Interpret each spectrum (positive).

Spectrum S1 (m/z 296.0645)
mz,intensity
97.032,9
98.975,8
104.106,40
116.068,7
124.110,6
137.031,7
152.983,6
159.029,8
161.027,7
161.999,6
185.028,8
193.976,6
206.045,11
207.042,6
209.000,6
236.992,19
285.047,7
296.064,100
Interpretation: Losses from the precursor: C3H9N to 236.992. By mass alone: 104.106 C5H14NO+. Commonly read as 104.106 (choline), though other structures fit. Formula: undetermined. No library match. tR 0.3 min.

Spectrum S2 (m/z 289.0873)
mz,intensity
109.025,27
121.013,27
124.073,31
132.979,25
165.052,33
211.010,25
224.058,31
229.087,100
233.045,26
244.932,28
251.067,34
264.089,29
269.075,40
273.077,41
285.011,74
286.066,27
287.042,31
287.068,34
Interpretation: Losses from the precursor: C6H12O6 to 109.025. Formula: undetermined. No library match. tR 1.4 min.

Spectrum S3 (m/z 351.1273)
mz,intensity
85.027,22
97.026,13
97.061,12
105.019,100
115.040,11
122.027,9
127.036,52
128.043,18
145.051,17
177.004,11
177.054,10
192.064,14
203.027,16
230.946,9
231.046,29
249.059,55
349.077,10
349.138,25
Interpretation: Tentative composition C14H23O10+. This scan alone may not settle the call. tR 1.6 min.

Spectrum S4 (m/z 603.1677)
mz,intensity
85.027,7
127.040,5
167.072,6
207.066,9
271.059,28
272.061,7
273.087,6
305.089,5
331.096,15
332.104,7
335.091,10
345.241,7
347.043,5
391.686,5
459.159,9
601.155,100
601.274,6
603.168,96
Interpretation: Tentative composition C27H32NaO14+. tR 2.8 min.

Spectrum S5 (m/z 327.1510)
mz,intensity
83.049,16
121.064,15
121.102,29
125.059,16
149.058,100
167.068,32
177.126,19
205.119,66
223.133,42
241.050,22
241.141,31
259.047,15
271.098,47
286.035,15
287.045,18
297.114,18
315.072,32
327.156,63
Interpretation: By mass alone: 121.102 C9H13+. Formula: undetermined. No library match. tR 3.0 min.

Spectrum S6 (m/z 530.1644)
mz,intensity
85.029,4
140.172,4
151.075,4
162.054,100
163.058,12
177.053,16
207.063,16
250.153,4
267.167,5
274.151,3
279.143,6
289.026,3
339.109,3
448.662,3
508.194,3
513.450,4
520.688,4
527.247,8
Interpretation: C26H28NO11+; most likely C26H27NO11 as [M+H]+. No structure assigned. This scan alone may not settle the call. Confidence 0.92. tR 3.3 min.
Annotated peaks: 85.029: C4H5O2+; 162.054: C9H8NO2+

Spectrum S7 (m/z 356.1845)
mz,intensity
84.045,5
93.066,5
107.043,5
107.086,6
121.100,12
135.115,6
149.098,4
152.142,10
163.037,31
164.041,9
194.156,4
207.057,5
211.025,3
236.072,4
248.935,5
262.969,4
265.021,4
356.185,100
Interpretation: Tentative composition C21H26NO4+. tR 3.9 min.

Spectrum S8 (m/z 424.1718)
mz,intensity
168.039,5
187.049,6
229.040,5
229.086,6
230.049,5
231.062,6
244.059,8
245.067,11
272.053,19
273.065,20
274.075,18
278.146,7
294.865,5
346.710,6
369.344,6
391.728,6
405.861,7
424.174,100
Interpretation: By mass alone: 168.039 C6H6N3O3+. Formula: undetermined. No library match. tR 7.4 min.

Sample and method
Species: Citrus sinensis
Instrument: maXis 4G
Preparation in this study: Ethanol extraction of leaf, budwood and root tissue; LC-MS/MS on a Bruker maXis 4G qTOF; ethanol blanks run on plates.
Disease rating: 2
Material: Leaf
Genotype: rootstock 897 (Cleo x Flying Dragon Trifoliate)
Extract: ethanol
Health: Survivor
Strain: Ruby Red scion
Setting: orchard grove
Project: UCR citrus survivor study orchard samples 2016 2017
